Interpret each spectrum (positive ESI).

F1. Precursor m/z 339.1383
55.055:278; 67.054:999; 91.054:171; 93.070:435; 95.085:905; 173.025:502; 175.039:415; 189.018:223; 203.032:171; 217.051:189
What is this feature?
Reads as metal adduct ion. Elutes at 4.3 min.

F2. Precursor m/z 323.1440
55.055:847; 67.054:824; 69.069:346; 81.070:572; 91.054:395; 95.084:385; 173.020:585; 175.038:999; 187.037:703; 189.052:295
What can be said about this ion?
Low-mass fragments fit 91.054 C7H7+, 81.070 C6H9+, 69.069 C5H9+, 67.054 C5H7+, 55.055 C4H7+. Formula: undetermined. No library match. Elutes at 4.3 min.

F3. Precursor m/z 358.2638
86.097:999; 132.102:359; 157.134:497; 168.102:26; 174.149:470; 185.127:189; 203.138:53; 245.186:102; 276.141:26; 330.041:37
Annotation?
Low-mass fragments fit 157.134 C8H17N2O+, 86.097 C5H12N+. Formula: undetermined. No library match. Elutes at 4.3 min.

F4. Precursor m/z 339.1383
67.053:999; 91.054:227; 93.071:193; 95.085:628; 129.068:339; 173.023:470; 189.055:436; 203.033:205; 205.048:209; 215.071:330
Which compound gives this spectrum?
Reads as metal adduct ion. Elutes at 4.3 min.

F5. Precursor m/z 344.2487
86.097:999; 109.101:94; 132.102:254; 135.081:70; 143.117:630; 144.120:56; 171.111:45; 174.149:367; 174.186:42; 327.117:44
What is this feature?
Low-mass fragments fit 109.101 C8H13+, 86.097 C5H12N+. Formula: undetermined. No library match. Elutes at 4.3 min.

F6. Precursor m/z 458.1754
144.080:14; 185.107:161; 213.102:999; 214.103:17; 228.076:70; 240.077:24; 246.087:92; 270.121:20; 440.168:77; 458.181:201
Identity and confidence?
Candidate ion formulas, none certain: C19H28N3O10+, score 0.48. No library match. Elutes at 4.4 min.

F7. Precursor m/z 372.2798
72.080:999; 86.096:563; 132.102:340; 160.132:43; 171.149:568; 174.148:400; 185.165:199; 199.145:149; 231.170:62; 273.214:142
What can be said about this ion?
Low-mass fragments fit 86.096 C5H12N+, 72.080 C4H10N+. Formula: undetermined. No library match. Elutes at 4.4 min.

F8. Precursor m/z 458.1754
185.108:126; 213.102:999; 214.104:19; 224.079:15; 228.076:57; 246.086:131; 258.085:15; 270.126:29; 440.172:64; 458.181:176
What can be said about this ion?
Candidate ion formulas, none certain: C19H28N3O10+, score 0.13. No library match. Elutes at 4.4 min.

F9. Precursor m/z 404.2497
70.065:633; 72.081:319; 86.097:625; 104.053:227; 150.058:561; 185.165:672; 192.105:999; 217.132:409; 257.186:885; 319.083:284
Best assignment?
Low-mass fragments fit 86.097 C5H12N+, 72.081 C4H10N+, 70.065 C4H8N+. Formula: undetermined. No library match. Elutes at 4.4 min.

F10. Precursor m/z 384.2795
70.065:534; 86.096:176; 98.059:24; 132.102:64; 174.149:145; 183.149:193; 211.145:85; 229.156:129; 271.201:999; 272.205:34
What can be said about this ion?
Low-mass fragments fit 174.149 C9H20NO2+, 86.096 C5H12N+, 70.065 C4H8N+. Formula: undetermined. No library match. Elutes at 4.4 min.

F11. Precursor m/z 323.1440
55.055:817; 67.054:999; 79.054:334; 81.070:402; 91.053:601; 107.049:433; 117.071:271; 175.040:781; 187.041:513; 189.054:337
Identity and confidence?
Low-mass fragments fit 117.071 C9H9+, 91.053 C7H7+, 81.070 C6H9+, 79.054 C6H7+, 67.054 C5H7+, 55.055 C4H7+. Formula: undetermined. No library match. Elutes at 4.4 min.

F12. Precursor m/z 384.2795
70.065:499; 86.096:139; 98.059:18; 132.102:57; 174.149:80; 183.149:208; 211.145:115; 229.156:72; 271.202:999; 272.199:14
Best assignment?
Low-mass fragments fit 132.102 C6H14NO2+, 86.096 C5H12N+, 70.065 C4H8N+. Formula: undetermined. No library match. Elutes at 4.4 min.

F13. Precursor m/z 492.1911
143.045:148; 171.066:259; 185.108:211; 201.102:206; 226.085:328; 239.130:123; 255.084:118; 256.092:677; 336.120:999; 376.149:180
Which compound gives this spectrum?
Low-mass fragments fit 143.045 C5H7N2O3+. Formula: undetermined. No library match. Elutes at 4.5 min.

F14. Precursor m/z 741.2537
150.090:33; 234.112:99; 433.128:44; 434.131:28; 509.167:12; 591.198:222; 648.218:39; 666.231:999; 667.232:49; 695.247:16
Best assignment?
Candidate ion formulas, none certain: C29H45N2O20+, score 0.32. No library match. Elutes at 4.5 min.

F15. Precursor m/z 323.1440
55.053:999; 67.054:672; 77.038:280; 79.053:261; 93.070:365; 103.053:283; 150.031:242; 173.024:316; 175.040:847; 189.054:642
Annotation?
Low-mass fragments fit 103.053 C8H7+, 93.070 C7H9+, 77.038 C6H5+, 67.054 C5H7+, 55.053 C4H7+. Formula: undetermined. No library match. Elutes at 4.5 min.

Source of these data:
Species: Penicillium atrosanguineum
MS platform: 6545 Q-TOF LC/MS
Preparation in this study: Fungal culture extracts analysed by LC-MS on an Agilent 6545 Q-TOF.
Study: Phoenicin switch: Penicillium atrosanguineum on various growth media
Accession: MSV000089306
